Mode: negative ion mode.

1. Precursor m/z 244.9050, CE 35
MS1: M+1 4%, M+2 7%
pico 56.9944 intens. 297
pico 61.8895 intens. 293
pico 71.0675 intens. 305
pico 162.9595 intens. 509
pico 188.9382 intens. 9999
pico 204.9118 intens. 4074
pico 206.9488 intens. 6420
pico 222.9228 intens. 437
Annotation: Likely inorganic or metal-containing ion. (p = 0.80). RT 1071 s.

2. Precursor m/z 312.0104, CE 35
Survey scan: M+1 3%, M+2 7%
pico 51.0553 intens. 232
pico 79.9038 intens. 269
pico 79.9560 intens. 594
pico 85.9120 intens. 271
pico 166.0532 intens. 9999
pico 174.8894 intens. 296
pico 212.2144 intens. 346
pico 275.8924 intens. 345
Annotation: Candidate ion formulas, none certain: C11H10N3O4S2- (score 0.10, explains 44%). RT 1148 s.

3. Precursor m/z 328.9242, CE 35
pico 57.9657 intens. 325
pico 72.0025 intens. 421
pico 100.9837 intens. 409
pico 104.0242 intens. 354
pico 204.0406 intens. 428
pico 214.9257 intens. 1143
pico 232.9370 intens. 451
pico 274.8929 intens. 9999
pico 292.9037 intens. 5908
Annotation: Likely inorganic or metal-containing ion. (p = 0.80). RT 1417 s.

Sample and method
Species: Mus musculus
MS platform: Thermo Q Exactive Orbitrap
This injection: genotype: wild type; method: HILIC, polarity switching, 13C-glucose tracing; material: placenta; chromatography: HILIC; SeQuant ZIC-HILIC (150 x 2.1mm,5um)
Dataset: Atlas of fetal metabolism during mid-to-late gestation and diabetic pregnancy. Dynamic Labelling experiment.
Accession: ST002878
